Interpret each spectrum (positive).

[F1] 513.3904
481.3646 [1.00] C30H50NaO3+ loss of CH4O, 482.3671 [0.32], 513.3910 [0.85] precursor
Which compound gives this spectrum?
Best ion formula, uncertain: C31H54NaO4+. Confidence 0.66. Eluted at 620 s.

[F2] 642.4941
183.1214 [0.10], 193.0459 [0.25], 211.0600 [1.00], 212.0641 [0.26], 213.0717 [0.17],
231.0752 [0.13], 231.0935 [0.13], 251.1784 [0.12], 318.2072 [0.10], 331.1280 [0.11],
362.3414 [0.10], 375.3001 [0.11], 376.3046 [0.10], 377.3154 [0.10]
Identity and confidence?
Best ion formula, uncertain: C36H68NO8+. This ion alone may not settle the call. Eluted at 625 s.

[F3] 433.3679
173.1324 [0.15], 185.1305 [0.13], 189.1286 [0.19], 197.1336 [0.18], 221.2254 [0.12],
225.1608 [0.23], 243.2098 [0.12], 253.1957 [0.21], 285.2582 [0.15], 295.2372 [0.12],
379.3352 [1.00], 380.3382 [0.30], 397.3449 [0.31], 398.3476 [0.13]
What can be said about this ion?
The ion is C28H49O3+. A better scan would help confirm this. Eluted at 613 s.

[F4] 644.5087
185.0794 [0.04], 193.0463 [0.07], 195.0654 [0.05] C10H11O4+, 197.1136 [0.05], 207.0638 [0.03],
211.0587 [0.09], 213.0753 [1.00] C10H13O5+, 214.0790 [0.10], 229.0654 [0.06], 253.0723 [0.04],
263.1242 [0.05], 535.3159 [0.11], 641.4682 [0.04], 642.4768 [0.04]
Best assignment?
Best ion formula, uncertain: C36H70NO8+. A better scan would help confirm this. Confidence 0.69. Eluted at 619 s.

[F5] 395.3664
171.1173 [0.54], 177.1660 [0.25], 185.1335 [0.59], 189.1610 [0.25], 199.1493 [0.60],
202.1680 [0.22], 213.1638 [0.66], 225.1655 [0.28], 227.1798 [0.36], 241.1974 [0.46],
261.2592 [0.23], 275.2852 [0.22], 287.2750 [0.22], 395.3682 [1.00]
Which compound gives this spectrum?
Best ion formula, uncertain: C29H47+. Eluted at 618 s.

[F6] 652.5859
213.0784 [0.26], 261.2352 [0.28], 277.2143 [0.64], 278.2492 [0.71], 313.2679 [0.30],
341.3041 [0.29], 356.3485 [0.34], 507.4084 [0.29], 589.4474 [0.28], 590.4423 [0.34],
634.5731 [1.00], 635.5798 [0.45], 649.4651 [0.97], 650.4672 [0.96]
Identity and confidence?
Best ion formula, uncertain: C40H78NO5+. Some main peaks are unassigned, so the spectrum may be mixed. Eluted at 624 s.

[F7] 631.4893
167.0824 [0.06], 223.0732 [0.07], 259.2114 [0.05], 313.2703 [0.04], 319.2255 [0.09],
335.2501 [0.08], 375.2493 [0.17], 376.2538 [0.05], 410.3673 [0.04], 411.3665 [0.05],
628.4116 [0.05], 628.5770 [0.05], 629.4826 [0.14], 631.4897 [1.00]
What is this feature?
Best ion formula, uncertain: C37H68NaO6+. Eluted at 615 s.

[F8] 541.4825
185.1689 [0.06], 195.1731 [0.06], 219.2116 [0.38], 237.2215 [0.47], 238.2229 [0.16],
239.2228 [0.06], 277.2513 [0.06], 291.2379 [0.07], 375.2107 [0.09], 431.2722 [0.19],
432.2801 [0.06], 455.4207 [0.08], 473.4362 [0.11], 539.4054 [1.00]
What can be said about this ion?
Best ion formula, uncertain: C33H65O5+. Eluted at 622 s.

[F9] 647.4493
193.0465 [0.06] C8H10NaO4+, 211.0576 [0.20] C8H12NaO5+, 213.0738 [0.10] C8H14NaO5+, 363.1778 [0.09] C18H28NaO6+, 474.3001 [0.06],
475.3020 [0.18] C26H44NaO6+, 535.3229 [0.35] C28H48NaO8+, 536.3265 [0.09], 537.3340 [0.06], 587.4283 [0.21] C34H60NaO6+ loss of C2H4O2,
588.4291 [0.06], 589.4410 [0.08] C34H62NaO6+ loss of C2H2O2, 645.4865 [0.08], 647.4500 [1.00] precursor
What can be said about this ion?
Ion C36H64NaO8+, likely [M+Na]+ of C36H64O8; structure open. A better scan would help confirm this. Confidence 0.81. Eluted at 624 s.

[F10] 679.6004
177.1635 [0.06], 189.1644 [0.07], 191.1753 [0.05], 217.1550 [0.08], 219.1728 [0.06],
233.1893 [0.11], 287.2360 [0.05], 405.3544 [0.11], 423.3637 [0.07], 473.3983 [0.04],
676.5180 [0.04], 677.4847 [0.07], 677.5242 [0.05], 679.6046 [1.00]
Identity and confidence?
Best ion formula, uncertain: C46H79O3+. A better scan would help confirm this. Eluted at 628 s.

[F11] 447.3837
197.1314 [0.21] C15H17+, 199.1489 [0.10], 201.1641 [0.10] C15H21+, 211.1486 [0.22] C16H19+, 213.1642 [0.14] C16H21+,
239.1797 [0.20] C18H23+, 253.1958 [0.26], 299.2731 [0.14] C22H35+, 381.3512 [0.10] C28H45+ loss of CH6O3, 383.3639 [0.11],
393.3510 [1.00] C29H45+ loss of 3 H2O, 394.3536 [0.32], 411.3640 [0.26], 412.3654 [0.13]
Identity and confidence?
Best ion formula, uncertain: C29H51O3+. A better scan would help confirm this. Confidence 0.84. Eluted at 629 s.
Candidates for C29H50O3 [M+H]+, with the chance of each: 3,7,16-Trihydroxystigmast-5-ene, CCC(CCC(C)C1C(O)CC2C3C(O)C=C4CC(O)CCC4(C)C3CCC21C)C(C)C: 0.09; CC(CCC(C)C1C(O)CC2C3CCC4CC(O)CCC4(C)C3CC(O)C21C)C1CC1C: 0.04; none of these: 0.87

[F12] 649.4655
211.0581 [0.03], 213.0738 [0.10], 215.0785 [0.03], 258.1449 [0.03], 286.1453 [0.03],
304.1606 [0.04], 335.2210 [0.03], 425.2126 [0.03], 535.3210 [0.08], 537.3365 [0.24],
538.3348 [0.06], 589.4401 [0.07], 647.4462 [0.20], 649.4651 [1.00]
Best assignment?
Best ion formula, uncertain: C36H66NaO8+. This ion alone may not settle the call. Eluted at 618 s.

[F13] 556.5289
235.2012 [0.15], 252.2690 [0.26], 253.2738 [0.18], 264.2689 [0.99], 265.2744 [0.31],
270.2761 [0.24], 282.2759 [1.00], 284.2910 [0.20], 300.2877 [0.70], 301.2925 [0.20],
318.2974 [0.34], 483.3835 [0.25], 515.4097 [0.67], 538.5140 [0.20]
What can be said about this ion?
Best ion formula, uncertain: C34H70NO4+. Some main peaks are unassigned, so the spectrum may be mixed. Eluted at 628 s.

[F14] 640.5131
184.0596 [0.39] C8H10NO4+, 202.0698 [0.78], 213.0779 [0.58] C13H11NO2+•, 229.0703 [0.28] C10H13O6+, 268.1910 [0.19] C15H26NO3+,
286.2017 [0.18] C15H28NO4+, 296.1862 [0.45] C16H26NO4+, 297.1859 [0.17] C20H25O2+, 314.1964 [1.00] C16H28NO5+, 332.2115 [0.14] C24H28O+•,
398.3260 [0.20] C23H44NO4+, 399.3253 [0.15], 427.3227 [0.18], 444.3279 [0.14]
What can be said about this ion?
Ion C37H70NO7+, likely [M+H]+ of C37H69NO7; structure open. Confidence 0.86. Eluted at 618 s.

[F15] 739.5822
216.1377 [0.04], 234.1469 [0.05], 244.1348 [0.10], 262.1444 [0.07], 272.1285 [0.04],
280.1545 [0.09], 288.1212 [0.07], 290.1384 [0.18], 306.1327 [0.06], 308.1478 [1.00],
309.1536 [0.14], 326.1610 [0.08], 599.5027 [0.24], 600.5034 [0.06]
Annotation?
Ranked ion formulas (unconfirmed): C42H79N2O8+ 0.38. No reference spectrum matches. Eluted at 623 s.

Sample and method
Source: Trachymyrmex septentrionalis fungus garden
MS platform: maXis
This injection: method: C18 reversed phase, ESI, maXis Q-TOF; material: fungus garden; extract: dichloromethane/methanol
Data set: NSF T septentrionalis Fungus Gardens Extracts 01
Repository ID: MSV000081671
